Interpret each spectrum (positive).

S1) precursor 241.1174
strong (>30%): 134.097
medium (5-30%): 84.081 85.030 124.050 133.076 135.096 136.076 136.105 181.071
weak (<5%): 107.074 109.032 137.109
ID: By mass alone: 134.097 C9H12N+, 85.030 C4H5O2+, 84.081 C5H10N+. Formula: undetermined. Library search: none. RT 57 s.

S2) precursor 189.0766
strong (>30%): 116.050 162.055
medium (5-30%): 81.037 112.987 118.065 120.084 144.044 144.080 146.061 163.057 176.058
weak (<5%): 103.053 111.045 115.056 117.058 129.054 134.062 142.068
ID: Tentative composition C8H13O5+. This ion alone may not settle the call. Some main peaks are unassigned, so the spectrum may be mixed. RT 60 s.

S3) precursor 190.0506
strong (>30%): 144.045 [C9H6NO+ (loss of CH2O2)] 162.056 [C9H8NO2+ (loss of CO)]
medium (5-30%): 89.040 [C7H5+] 116.050 [C8H6N+ (loss of C2H2O3)] 120.082 134.059 145.048 146.061 [C9H8NO+ (loss of CO2)] 163.056
weak (<5%): 105.033
ID: [M+H]+ of C10H7NO3, probably Kynurenic acid, O=C(O)c1cc(=O)c2ccccc2[nH]1. Class: Quinolines and derivatives. RT 70 s.
Candidates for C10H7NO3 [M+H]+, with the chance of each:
  78% Kynurenic acid, O=C(O)c1cc(=O)c2ccccc2[nH]1
  5% 8-hydroxy-2-quinolinecarboxylic acid, O=C(O)c1ccc2cccc(O)c2n1
  17% other

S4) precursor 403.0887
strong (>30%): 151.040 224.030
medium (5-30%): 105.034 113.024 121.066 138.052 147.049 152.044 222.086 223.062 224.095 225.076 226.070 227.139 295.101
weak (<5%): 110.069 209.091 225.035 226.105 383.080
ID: By mass alone: 121.066 C8H9O+, 113.024 C5H5O3+. Formula: undetermined. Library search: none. RT 70 s.

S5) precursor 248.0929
strong (>30%): 85.029 [C4H5O2+] 118.066 [C8H8N+] 144.083 146.061 [C9H8NO+]
medium (5-30%): 84.045 [C4H6NO+] 91.055 [C7H7+] 117.072 119.068 122.028 130.051 [C5H8NO3+] 136.075 142.063 143.074 [C10H9N+•] 155.058 156.082 [C11H10N+ (loss of C2H4O4)] 162.057 170.063 180.067 [C9H10NO3+ (loss of C4H4O)] 187.095 188.071 [C11H10NO2+ (loss of C2H4O2)] 190.048
weak (<5%): 76.022 77.039 [C6H5+] 147.070
ID: C13H14NO4+; most likely C13H13NO4 as [M+H]+. No structure assigned. RT 78 s.

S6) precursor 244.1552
strong (>30%): 85.029 [C4H5O2+] 109.029 [C6H5O2+] 146.062
medium (5-30%): 83.050 [C5H7O+] 84.044 84.082 [C5H10N+] 91.056 105.036 106.039 110.032 118.064 130.050 [C5H8NO3+] 134.099 135.102 [C6H15O3+] 138.055 144.082 [C10H10N+] 150.055 184.064 185.084 188.071
weak (<5%): 123.080 [C8H11O+] 131.057 136.074 142.067 [C10H8N+]
ID: Composition C12H22NO4+; not identified further. Class: Fatty Acyls. A better scan would help confirm this. RT 79 s.

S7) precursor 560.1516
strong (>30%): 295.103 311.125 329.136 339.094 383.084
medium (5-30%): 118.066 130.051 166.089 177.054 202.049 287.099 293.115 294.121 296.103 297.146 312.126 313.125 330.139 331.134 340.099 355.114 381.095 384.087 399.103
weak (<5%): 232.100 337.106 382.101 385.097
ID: By mass alone: 130.051 C5H8NO3+, 118.066 C8H8N+. Formula: undetermined. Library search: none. RT 85 s.

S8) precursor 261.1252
strong (>30%): 84.046 [C4H6NO+] 91.055 [C7H7+] 130.050 [C5H8NO3+]
medium (5-30%): 83.062 [C4H7N2+] 103.056 107.050 [C7H7O+] 118.066 [C8H8N+] 120.080 129.069 135.041 136.075 155.083 [C7H11N2O2+] 158.059 192.034 196.052 202.050 [C11H8NO3+ (loss of C3H9N)] 210.045
weak (<5%): 113.074 163.039 [C9H7O3+ (loss of C5H10N2)] 172.077 [C11H10NO+ (loss of C3H7NO2)] 200.072 [C12H10NO2+ (loss of C2H7NO)]
ID: Tentative composition C14H17N2O3+. The call may need more than this one scan. RT 85 s.
Candidates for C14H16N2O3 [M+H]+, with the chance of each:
  41% cyclo(tyrosyl-prolyl), O=C1NC(Cc2ccc(O)cc2)C(=O)N2CCCC12
  3% O=C1NC2CCCN(C2=O)C1Cc1ccc(O)cc1
  56% other

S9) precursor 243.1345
strong (>30%): 105.035 [C7H5O+] 106.037
medium (5-30%): 77.040 84.082 [C5H10N+] 85.028 [C4H5O2+] 95.051 96.054 130.050 [C5H8NO3+] 144.101 187.097 [C9H15O4+ (loss of C2H4N2)] 198.055
weak (<5%): 84.042 109.030 145.085 228.101
ID: Tentative composition C11H19N2O4+. RT 89 s.

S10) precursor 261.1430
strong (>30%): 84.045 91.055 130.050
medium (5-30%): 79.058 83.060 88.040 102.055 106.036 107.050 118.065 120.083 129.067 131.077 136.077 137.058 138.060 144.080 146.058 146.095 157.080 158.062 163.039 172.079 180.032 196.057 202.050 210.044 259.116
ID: By mass alone: 130.050 C5H8NO3+, 118.065 C8H8N+, 102.055 C4H8NO2+, 91.055 C7H7+. Commonly read as 91.055 (benzyl or tropylium), though other structures fit. Formula: undetermined. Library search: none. RT 90 s.

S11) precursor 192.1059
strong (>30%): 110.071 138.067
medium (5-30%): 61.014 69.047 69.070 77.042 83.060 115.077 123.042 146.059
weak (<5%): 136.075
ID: By mass alone: 69.070 C5H9+. Formula: undetermined. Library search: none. RT 113 s.

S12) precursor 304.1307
strong (>30%): 130.066 [C9H8N+]
medium (5-30%): 125.024 [C6H5O3+] 137.060 [C8H9O2+] 158.063 163.122
ID: C15H18N3O4+; most likely C15H17N3O4 as [M+H]+. No structure assigned. Class: Carboxylic acids and derivatives. A better scan would help confirm this. RT 118 s.
Candidates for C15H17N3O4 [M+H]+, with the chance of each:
  17% indol-3-ylacetylglutamine, NC(=O)CCC(NC(=O)Cc1c[nH]c2ccccc12)C(=O)O
  83% other

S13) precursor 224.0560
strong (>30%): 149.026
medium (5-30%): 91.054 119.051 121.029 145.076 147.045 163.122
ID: By mass alone: 145.076 C9H9N2+, 91.054 C7H7+. Commonly read as 91.054 (benzyl or tropylium), though other structures fit. Formula: undetermined. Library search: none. RT 129 s.

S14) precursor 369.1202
strong (>30%): 145.029 [C9H5O2+] 177.055 [C10H9O3+]
medium (5-30%): 117.033 [C8H5O+] 146.033 149.060 [C9H9O2+] 178.058 193.049
ID: Tentatively 3-O-Feruloylquinic acid, COc1cc(C=CC(=O)OC2CC(O)(C(=O)O)CC(O)C2O)ccc1O (C17H20O9, [M+H]+). Class: Organooxygen compounds. RT 132 s.
Candidates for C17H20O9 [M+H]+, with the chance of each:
  68% 3-O-Feruloylquinic acid, COc1cc(C=CC(=O)OC2CC(O)(C(=O)O)CC(O)C2O)ccc1O
  8% COc1ccc(C=CC(=O)OC2CC(O)(C(=O)O)CC(O)C2O)cc1O
  4% 4-Feruloylquinic acid, COc1cc(C=CC(=O)OC2C(O)CC(O)(C(=O)O)CC2O)ccc1O
  20% other

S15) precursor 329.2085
strong (>30%): 168.103 [C9H14NO2+]
medium (5-30%): 140.107 [C8H14NO+] 144.103 [C7H14NO2+] 162.115 169.107 186.113 [C9H16NO3+] 329.211 [C16H29N2O5+ precursor]
ID: C16H29N2O5+; most likely C16H28N2O5 as [M+H]+. No structure assigned. RT 134 s.
Candidates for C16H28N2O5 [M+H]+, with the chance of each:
  18% C[N+](C)(C)CC(CC(=O)[O-])OC(=O)CCC(=O)N1CCCCC1 (in silico)
  82% other

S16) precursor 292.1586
strong (>30%): 89.042 [C4H9S+] 292.159 [C13H26NO4S+ precursor]
medium (5-30%): 75.027 [C3H7S+] 85.030 [C4H5O2+] 90.045 98.097 [C6H12N+] 103.058 [C5H11S+] 130.049 130.085 131.053 [C6H11OS+] 132.082 [C9H10N+] 133.029 [C8H5O2+] 144.102 [C7H14NO2+] 159.064 162.095 [C7H16NOS+] 203.118 272.132 290.140
ID: Tentative composition C13H26NO4S+. A better scan would help confirm this. RT 146 s.

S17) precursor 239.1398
strong (>30%): 144.082 [C10H10N+ (loss of C2H9NO3)] 148.113 [C10H14N+ (loss of C2H5NO3)]
medium (5-30%): 84.081 [C5H10N+] 94.067 120.080 149.118 165.055 [C9H9O3+ (loss of C3H10N2)] 166.123 [C10H16NO+ (loss of C2H3NO2)] 175.122 211.146 [C11H19N2O2+ (loss of CO)]
weak (<5%): 143.074 155.068
ID: C12H19N2O3+; most likely C12H18N2O3 as [M+H]+. No structure assigned. RT 150 s.

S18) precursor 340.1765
strong (>30%): 136.076 [C8H10NO+] 137.061 [C8H9O2+]
medium (5-30%): 85.029 [C4H5O2+] 138.062 162.056 [C9H8NO2+] 179.071 [C10H11O3+] 180.065 282.092 340.176 [C17H26NO6+ precursor]
weak (<5%): 144.100 148.077 [C9H10NO+] 164.072 [C9H10NO2+] 264.091
ID: C17H26NO6+; most likely C17H25NO6 as [M+H]+. No structure assigned. RT 152 s.
Candidates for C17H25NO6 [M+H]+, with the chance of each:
  13% COc1cc(CCC(=O)OC(CC(=O)[O-])C[N+](C)(C)C)ccc1O (in silico)
  87% other

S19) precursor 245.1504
strong (>30%): 130.051 [C5H8NO3+]
medium (5-30%): 79.055 [C6H7+] 81.071 83.060 [C4H7N2+] 83.086 [C6H11+] 84.044 [C4H6NO+] 105.069 109.063 116.110 129.068 131.054 210.146
weak (<5%): 93.071 [C7H9+] 117.068 134.063
ID: Likely hexanoylglutamine, CCCCCC(=O)NC(CCC(N)=O)C(=O)O or a close isomer (C11H20N2O4, [M+H]+). Class: Carboxylic acids and derivatives. A better scan would help confirm this. RT 153 s.
Candidates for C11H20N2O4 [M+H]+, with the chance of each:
  38% hexanoylglutamine, CCCCCC(=O)NC(CCC(N)=O)C(=O)O
  8% isocaproylglutamine, CC(C)CCC(=O)NC(CCC(N)=O)C(=O)O
  54% other

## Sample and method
Organism: Homo sapiens
Mass spectrometer: maXis
Study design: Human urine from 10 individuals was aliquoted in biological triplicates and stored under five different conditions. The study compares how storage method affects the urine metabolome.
This injection: material: urine; treatment: storage in fridge for 24 hours
Study: Urine Storage Study 5.16.22
Keywords: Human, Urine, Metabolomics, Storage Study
